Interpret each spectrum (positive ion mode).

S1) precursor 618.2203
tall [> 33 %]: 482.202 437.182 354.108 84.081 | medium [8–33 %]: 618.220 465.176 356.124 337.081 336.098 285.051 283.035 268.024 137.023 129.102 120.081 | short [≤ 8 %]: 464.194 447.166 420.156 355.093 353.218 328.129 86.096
Fragments with one fitting formula: 129.102 C6H13N2O+, 120.081 C8H10N+, 86.096 C5H12N+, 84.081 C5H10N+. Often a marker: 84.081 (lysine or pipecolate immonium); isomers are possible. Formula candidates: C31H32N5O9+, score 0.12. Observed at 5.7 min.

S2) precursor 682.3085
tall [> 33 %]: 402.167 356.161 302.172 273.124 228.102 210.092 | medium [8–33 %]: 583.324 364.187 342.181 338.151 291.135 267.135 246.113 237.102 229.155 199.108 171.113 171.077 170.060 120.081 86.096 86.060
Fragments with one fitting formula: 171.113 C8H15N2O2+, 171.077 C7H11N2O3+, 120.081 C8H10N+, 86.096 C5H12N+, 86.060 C4H8NO+. Often a marker: 120.081 (phenylalanine immonium), 86.096 (leucine or isoleucine immonium); isomers are possible. Observed at 5.3 min.

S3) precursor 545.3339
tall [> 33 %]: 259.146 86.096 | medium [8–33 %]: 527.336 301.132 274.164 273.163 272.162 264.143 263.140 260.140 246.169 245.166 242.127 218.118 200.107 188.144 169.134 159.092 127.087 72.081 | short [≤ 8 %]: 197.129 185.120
Fragments with one fitting formula: 169.134 C9H17N2O+, 159.092 C10H11N2+, 127.087 C6H11N2O+, 86.096 C5H12N+, 72.081 C4H10N+. Often a marker: 159.092 (tryptophan immonium), 86.096 (leucine or isoleucine immonium); isomers are possible. Observed at 5.6 min.

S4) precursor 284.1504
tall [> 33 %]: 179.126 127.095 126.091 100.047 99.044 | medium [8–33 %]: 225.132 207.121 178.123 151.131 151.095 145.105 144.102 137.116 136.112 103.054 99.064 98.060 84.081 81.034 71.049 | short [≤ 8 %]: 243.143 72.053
Ion formula probably C14H22NO5+. A better scan would help confirm this. Observed at 5.5 min.

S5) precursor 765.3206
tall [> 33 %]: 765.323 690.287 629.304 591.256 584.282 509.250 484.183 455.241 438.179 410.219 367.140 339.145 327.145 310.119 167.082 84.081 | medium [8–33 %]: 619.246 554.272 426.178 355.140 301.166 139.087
Precursor loses C2H5NO2 to 690.287. Fragments with one fitting formula: 167.082 C8H11N2O2+, 139.087 C7H11N2O+, 84.081 C5H10N+. Often a marker: 84.081 (lysine or pipecolate immonium); isomers are possible. Observed at 5.6 min.

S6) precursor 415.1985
tall [> 33 %]: 218.081 [C12H12NO3+] 211.108 [C10H15N2O3+] 190.086 [C11H12NO2+] 188.071 [C11H10NO2+] 159.092 [C10H11N2+] | medium [8–33 %]: 205.097 [C11H13N2O2+] 146.060 [C9H8NO+] 141.102 [C7H13N2O+] 137.023 [C7H5O3+] 107.013 84.081 [C5H10N+] 82.065 [C5H8N+] | short [≤ 8 %]: 187.087 [C11H11N2O+] 169.098 135.008 132.081 [C9H10N+] 130.065 [C9H8N+] 113.107 [C6H13N2+] 86.096 [C5H12N+] 85.040 [C3H5N2O+] 83.073 70.065 [C4H8N+]
C21H27N4O5+; most likely C21H26N4O5 as [M+H]+. No structure assigned. Confidence 0.80. Observed at 5.5 min.

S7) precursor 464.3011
tall [> 33 %]: 305.259 192.175 [C13H22N+] 163.148 [C12H19+] 150.128 [C10H16N+] | medium [8–33 %]: 353.247 [C24H33O2+] 335.237 [C24H31O+] 333.254 325.253 [C23H33O+] 307.243 [C23H31+] 220.170 [C14H22NO+] 178.159 [C12H20N+] 132.065 [C5H10NO3+] 121.101 [C9H13+] 107.085 [C8H11+] 86.096 [C5H12N+] 70.065 [C4H8N+] | short [≤ 8 %]: 243.138 [C16H19O2+] 197.132 [C15H17+] 164.143 [C11H18N+] 136.112 [C9H14N+] 120.081 [C8H10N+] 93.070 [C7H9+]
C26H42NO6+; most likely C26H41NO6 as [M+H]+. No structure assigned. Confidence 0.77. Observed at 5.7 min.
Chance of each structure for C26H41NO6 [M+H]+: CC(CCC(=O)NCC(=O)O)C1CCC2C3C(O)CC4CC(O)CCC4(C)C3CC(=O)C12C (in silico) (17%); none of these (83%)

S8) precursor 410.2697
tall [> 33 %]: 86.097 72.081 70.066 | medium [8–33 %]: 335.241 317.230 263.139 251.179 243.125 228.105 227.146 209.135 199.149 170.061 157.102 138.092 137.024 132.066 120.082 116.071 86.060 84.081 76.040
Fragments with one fitting formula: 132.066 C5H10NO3+, 116.071 C5H10NO2+, 86.097 C5H12N+, 86.060 C4H8NO+, 84.081 C5H10N+, 76.040 C2H6NO2+, 72.081 C4H10N+, 70.066 C4H8N+. Often a marker: 86.097 (leucine or isoleucine immonium), 84.081 (lysine or pipecolate immonium), 70.066 (proline immonium); isomers are possible. Observed at 5.4 min.

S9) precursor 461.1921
tall [> 33 %]: 105.033 [C7H5O+] 84.081 [C5H10N+] | medium [8–33 %]: 443.181 [C23H27N2O7+ (loss of H2O)] 307.166 [C16H23N2O4+] 233.129 [C13H17N2O2+] 220.097 [C12H14NO3+] 215.118 [C13H15N2O+] 137.023 [C7H5O3+] | short [≤ 8 %]: 369.144 325.176 [C16H25N2O5+] 251.139 188.107 179.070 120.081 [C8H10N+] 112.076 103.039 86.096 [C5H12N+] 70.065 [C4H8N+]
Ion formula probably C23H29N2O8+. Confidence 0.60. Observed at 5.6 min.

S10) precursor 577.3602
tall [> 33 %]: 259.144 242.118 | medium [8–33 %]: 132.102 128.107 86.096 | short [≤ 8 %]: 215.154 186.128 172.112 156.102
Fragments with one fitting formula: 132.102 C6H14NO2+, 128.107 C7H14NO+, 86.096 C5H12N+. Often a marker: 86.096 (leucine or isoleucine immonium); isomers are possible. Formula candidates: C30H49N4O7+, score 0.43. Observed at 5.6 min.

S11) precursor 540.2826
tall [> 33 %]: 424.187 [C23H26N3O5+] 288.171 [C16H22N3O2+] 239.176 [C13H23N2O2+] 205.097 [C11H13N2O2+] 189.087 [C7H13N2O4+] 72.081 [C4H10N+] | medium [8–33 %]: 540.280 [C26H39N5NaO6+ (precursor)] 452.181 404.266 352.260 [C19H34N3O3+] 271.144 [C16H19N2O2+] 255.160 [C15H19N4+] 229.155 [C11H21N2O3+] 211.181 [C12H23N2O+] 196.112 [C14H14N+] 183.149 [C10H19N2O+] 137.023 [C7H5O3+] 120.081 [C8H10N+] 89.107 [C4H13N2+] 86.096 [C5H12N+] 86.060 [C4H8NO+] 84.081 [C5H10N+]
C26H39N5NaO6+; most likely C26H39N5O6 as [M+Na]+. No structure assigned. This ion alone may not settle the call. Confidence 0.81. Observed at 5.3 min.

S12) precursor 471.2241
tall [> 33 %]: 229.155 [C11H21N2O3+] 215.082 [C12H11N2O2+] 170.060 [C11H8NO+] | medium [8–33 %]: 267.113 [C16H15N2O2+] 70.065 [C4H8N+] | short [≤ 8 %]: 398.208 [C22H28N3O4+ (loss of C2H3NO2)] 263.139 239.118 [C15H15N2O+] 209.092 191.118 [C11H15N2O+] 189.087 183.149 169.076 [C11H9N2+] 153.102 137.023 86.096 [C5H12N+] 86.060 [C4H8NO+] 84.081 72.081 [C4H10N+]
Ion formula probably C24H31N4O6+. This ion alone may not settle the call. Confidence 0.63. Observed at 5.3 min.

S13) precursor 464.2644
tall [> 33 %]: 208.116 207.113 128.107 [C7H14NO+] 120.081 [C8H10N+] 116.070 [C5H10NO2+] 98.060 [C5H8NO+] 86.096 [C5H12N+] 74.060 [C3H8NO+] 70.065 [C4H8N+] | medium [8–33 %]: 446.255 [C25H36NO6+ (loss of H2O)] 236.111 235.108 201.124 166.086 [C9H12NO2+] 154.086 [C8H12NO2+] 145.101 [C11H13+] 137.023 [C7H5O3+] 110.096 [C7H12N+] 99.044 [C5H7O2+] 87.100 84.080 [C5H10N+] 72.080 [C4H10N+]
The ion is C25H38NO7+. A better scan would help confirm this. Confidence 0.93. Observed at 5.4 min.

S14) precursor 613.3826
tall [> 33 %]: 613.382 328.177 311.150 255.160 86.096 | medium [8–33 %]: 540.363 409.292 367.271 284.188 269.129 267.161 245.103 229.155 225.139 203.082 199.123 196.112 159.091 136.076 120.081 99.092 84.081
Fragments with one fitting formula: 159.091 C10H11N2+, 136.076 C8H10NO+, 120.081 C8H10N+, 99.092 C5H11N2+, 86.096 C5H12N+, 84.081 C5H10N+. Often a marker: 86.096 (leucine or isoleucine immonium), 84.081 (lysine or pipecolate immonium); isomers are possible. Observed at 5.6 min.

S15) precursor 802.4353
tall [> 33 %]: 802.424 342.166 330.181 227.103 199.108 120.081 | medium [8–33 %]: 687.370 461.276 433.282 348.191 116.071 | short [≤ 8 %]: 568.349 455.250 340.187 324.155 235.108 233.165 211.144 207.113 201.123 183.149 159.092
Fragments with one fitting formula: 120.081 C8H10N+, 116.071 C5H10NO2+. Often a marker: 120.081 (phenylalanine immonium); isomers are possible. Observed at 5.4 min.

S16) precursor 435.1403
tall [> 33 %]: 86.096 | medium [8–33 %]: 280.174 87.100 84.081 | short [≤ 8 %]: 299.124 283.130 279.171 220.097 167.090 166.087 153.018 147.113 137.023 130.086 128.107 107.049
Fragments with one fitting formula: 166.087 C9H12NO2+, 86.096 C5H12N+, 84.081 C5H10N+. Often a marker: 86.096 (leucine or isoleucine immonium); isomers are possible. Formula candidates: C20H23N2O9+, score 0.38. Observed at 5.5 min.

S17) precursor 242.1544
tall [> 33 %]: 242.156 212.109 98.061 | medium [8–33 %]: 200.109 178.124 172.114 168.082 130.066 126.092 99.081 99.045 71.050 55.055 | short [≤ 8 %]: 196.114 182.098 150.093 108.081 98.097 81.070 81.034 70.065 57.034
Fragments with one fitting formula: 108.081 C7H10N+, 98.097 C6H12N+, 98.061 C5H8NO+, 81.070 C6H9+, 81.034 C5H5O+, 71.050 C4H7O+, 70.065 C4H8N+, 57.034 C3H5O+, 55.055 C4H7+. Observed at 5.4 min.

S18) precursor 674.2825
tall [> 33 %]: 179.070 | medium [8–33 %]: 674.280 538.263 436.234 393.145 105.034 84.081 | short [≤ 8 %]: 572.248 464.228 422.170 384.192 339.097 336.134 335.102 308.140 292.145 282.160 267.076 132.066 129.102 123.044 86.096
Fragments with one fitting formula: 129.102 C6H13N2O+, 84.081 C5H10N+. Often a marker: 84.081 (lysine or pipecolate immonium); isomers are possible. Formula candidates: C35H40N5O9+, score 0.09. Observed at 5.5 min.

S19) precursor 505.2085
tall [> 33 %]: 263.140 [C14H19N2O3+] 215.082 [C12H11N2O2+] 170.060 [C11H8NO+] | medium [8–33 %]: 267.114 [C16H15N2O2+] 211.181 70.065 [C4H8N+] | short [≤ 8 %]: 432.193 239.176 239.119 [C15H15N2O+] 169.076 [C11H9N2+] 136.076 120.081 98.096 86.096 84.081 72.081
Ion formula probably C27H29N4O6+. Confidence 0.61. Observed at 5.6 min.

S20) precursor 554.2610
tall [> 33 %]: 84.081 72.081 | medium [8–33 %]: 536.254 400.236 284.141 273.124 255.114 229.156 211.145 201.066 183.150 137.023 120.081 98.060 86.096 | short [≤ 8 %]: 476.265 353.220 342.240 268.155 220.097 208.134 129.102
Fragments with one fitting formula: 129.102 C6H13N2O+, 120.081 C8H10N+, 98.060 C5H8NO+, 86.096 C5H12N+, 84.081 C5H10N+, 72.081 C4H10N+. Often a marker: 86.096 (leucine or isoleucine immonium), 84.081 (lysine or pipecolate immonium); isomers are possible. Formula candidates: C28H36N5O7+, score 0.15. Observed at 5.7 min.

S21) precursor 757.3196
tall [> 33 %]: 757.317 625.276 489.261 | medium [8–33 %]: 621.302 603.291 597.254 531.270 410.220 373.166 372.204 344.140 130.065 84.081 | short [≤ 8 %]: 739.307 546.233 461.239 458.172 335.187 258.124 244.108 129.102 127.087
Precursor loses C5H8O4 to 625.276. Fragments with one fitting formula: 130.065 C9H8N+, 129.102 C6H13N2O+, 127.087 C6H11N2O+, 84.081 C5H10N+. Often a marker: 130.065 (indole methylene), 84.081 (lysine or pipecolate immonium); isomers are possible. Formula candidates: C38H49N2O14+, score 0.32. Observed at 5.5 min.

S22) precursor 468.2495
tall [> 33 %]: 309.196 [C20H25N2O+] 156.076 [C6H10N3O2+] 110.071 [C5H8N3+] 70.065 [C4H8N+] | medium [8–33 %]: 468.247 [C26H34N3O5+ (precursor)] 299.197 [C15H27N2O4+] 285.145 [C13H21N2O5+] 224.107 [C15H14NO+] 194.165 [C11H20N3+] 137.023 [C7H5O3+] 134.096 [C9H12N+] 86.096 [C5H12N+] 84.080 [C5H10N+] 72.080 [C4H10N+] | short [≤ 8 %]: 325.192 [C20H25N2O2+] 187.107 [C8H15N2O3+] 157.079 140.143 [C9H18N+] 132.065 [C5H10NO3+] 116.070 [C5H10NO2+] 95.060 [C5H7N2+] 86.060 [C4H8NO+]
Ion formula probably C26H34N3O5+. Confidence 0.57. Observed at 5.4 min.

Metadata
Species: Burkholderia
Instrument: Orbitrap ID-X
Sample: extract: butanol; medium: 2S4G; method: Orbitrap ID-X LC-MS/MS
Dataset: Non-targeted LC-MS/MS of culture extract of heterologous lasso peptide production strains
